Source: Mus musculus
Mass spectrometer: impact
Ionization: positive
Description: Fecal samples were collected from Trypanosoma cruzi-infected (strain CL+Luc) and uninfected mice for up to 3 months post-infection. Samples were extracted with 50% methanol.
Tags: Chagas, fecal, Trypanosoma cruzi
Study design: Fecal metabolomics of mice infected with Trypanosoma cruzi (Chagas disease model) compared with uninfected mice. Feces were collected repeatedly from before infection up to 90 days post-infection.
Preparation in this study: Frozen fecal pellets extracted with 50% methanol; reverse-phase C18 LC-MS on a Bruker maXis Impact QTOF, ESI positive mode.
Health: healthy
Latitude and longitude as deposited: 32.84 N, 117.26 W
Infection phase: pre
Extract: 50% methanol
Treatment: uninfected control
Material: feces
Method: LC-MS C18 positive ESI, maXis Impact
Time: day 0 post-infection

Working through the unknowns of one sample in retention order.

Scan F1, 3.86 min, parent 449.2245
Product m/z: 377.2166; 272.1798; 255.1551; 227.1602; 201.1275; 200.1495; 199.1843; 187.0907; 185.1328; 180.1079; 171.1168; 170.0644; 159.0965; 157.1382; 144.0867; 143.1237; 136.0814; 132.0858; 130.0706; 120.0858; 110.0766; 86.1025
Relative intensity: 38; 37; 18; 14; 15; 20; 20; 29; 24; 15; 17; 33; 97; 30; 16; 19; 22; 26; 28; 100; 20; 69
ann: -; -; C13H23N2OS+; C12H23N2S+; -; C11H22NS+; -; C8H15N2OS+; C14H17+; C7H18NO2S+; C13H15+; C8H12NOS+; C7H15N2S+; -; -; -; C5H14NOS+; C6H14NS+; C6H12NS+; C5H14NS+; -; -
Annotation: [M+H]+ of C22H32N4O4S; a weak lead is CCC(C)C(NC(=O)C(N)Cc1c[nH]c2ccccc12)C(=O)NC(CCSC)C(=O)O or something close to it. (p = 0.52).
Chance of each structure for C22H32N4O4S [M+H]+: 15% CSCCC(NC(=O)C(CC(C)C)NC(=O)C(N)Cc1c[nH]c2ccccc12)C(=O)O; 14% CCC(C)C(NC(=O)C(N)Cc1c[nH]c2ccccc12)C(=O)NC(CCSC)C(=O)O; 71% none of these

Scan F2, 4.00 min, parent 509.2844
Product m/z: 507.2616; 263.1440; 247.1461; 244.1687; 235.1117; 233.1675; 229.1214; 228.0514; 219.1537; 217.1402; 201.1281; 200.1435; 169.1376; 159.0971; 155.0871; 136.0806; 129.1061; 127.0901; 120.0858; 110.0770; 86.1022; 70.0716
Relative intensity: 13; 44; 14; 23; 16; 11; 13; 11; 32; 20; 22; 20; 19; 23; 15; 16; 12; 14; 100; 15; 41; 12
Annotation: Not annotated.

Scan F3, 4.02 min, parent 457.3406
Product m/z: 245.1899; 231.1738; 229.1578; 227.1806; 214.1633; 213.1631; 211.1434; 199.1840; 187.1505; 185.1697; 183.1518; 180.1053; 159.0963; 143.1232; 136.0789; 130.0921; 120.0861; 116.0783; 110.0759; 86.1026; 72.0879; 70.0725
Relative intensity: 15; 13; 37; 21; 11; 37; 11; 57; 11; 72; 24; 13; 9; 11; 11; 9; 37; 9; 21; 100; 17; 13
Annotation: Composition C23H45N4O5+; not identified further. A better scan would help confirm this. Much of the strong signal is not assigned to this ion.

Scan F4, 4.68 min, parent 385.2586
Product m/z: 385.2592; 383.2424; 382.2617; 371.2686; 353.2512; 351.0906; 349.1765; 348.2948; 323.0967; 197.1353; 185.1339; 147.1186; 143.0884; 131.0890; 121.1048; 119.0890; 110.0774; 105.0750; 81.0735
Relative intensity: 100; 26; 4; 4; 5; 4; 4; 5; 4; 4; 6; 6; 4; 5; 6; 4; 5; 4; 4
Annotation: Tentative formulas, best first: C25H37OS+ 0.11.

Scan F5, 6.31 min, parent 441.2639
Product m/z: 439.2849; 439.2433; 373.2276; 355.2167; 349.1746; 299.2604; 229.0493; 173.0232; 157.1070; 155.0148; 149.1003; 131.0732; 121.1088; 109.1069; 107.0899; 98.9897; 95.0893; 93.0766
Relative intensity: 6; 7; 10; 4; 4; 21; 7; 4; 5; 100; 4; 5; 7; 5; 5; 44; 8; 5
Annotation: Tentative composition C20H42O8P+. Much of the strong signal is not assigned to this ion.

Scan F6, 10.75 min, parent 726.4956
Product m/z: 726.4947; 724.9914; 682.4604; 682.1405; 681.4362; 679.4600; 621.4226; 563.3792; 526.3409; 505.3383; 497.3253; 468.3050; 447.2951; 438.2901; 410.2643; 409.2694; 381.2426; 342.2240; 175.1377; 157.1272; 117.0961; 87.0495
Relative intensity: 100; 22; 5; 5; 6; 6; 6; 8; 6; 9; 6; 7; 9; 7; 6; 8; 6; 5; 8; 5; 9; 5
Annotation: Neutral losses: C2H7N to 681.4362.
